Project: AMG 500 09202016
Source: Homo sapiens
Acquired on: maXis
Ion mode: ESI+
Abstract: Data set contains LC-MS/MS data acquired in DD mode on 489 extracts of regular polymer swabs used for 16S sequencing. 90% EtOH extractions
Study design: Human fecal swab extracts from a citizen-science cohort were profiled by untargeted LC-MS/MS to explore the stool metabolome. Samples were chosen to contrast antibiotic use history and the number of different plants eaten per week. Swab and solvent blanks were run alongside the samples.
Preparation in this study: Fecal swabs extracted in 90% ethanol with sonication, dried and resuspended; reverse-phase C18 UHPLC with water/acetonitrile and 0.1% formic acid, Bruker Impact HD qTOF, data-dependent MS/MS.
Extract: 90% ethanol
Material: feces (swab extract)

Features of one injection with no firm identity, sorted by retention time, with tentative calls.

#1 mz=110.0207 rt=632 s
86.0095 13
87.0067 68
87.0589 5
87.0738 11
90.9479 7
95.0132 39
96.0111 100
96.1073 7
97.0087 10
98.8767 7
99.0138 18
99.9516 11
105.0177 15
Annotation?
Probably not a sample metabolite as such: magnesium adduct ion, MgC2H4N3O+. A better scan would help confirm this. (p = 0.89)

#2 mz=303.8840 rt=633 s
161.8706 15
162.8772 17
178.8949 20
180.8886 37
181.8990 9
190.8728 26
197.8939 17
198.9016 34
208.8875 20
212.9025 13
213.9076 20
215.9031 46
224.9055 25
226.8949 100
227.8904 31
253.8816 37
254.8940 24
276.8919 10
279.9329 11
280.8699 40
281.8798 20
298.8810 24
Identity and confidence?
Reads as inorganic or metal-containing ion. (p = 0.80)

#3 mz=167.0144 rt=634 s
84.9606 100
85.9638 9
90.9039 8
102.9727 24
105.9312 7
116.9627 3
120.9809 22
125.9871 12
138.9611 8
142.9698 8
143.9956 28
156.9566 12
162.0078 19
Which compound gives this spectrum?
Probably not a sample metabolite as such: manganese adduct ion, MnC6H10NO+. (p = 0.63)

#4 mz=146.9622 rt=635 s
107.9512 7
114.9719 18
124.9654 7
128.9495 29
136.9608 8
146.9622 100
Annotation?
Reads as inorganic or metal-containing ion. (p = 0.80)

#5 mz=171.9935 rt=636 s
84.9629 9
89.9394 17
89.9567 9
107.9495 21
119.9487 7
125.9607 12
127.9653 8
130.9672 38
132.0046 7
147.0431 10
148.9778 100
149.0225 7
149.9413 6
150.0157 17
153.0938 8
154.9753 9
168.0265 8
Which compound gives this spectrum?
Reads as inorganic or metal-containing ion. (p = 0.80)

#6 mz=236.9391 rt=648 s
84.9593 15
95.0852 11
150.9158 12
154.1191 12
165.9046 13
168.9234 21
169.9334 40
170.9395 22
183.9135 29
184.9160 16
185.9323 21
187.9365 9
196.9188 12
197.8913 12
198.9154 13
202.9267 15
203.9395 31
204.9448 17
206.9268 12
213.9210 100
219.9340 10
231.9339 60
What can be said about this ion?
Reads as inorganic or metal-containing ion. (p = 0.80)

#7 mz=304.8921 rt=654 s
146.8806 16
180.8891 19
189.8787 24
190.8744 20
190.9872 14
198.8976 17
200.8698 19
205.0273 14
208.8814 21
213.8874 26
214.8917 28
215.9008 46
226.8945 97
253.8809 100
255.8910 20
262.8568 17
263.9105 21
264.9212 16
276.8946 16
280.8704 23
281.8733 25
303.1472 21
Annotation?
Reads as inorganic or metal-containing ion. A better scan would help confirm this. (p = 0.63)

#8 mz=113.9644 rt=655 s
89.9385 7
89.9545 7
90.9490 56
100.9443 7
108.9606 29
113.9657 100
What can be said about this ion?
Reads as inorganic or metal-containing ion. (p = 0.80)
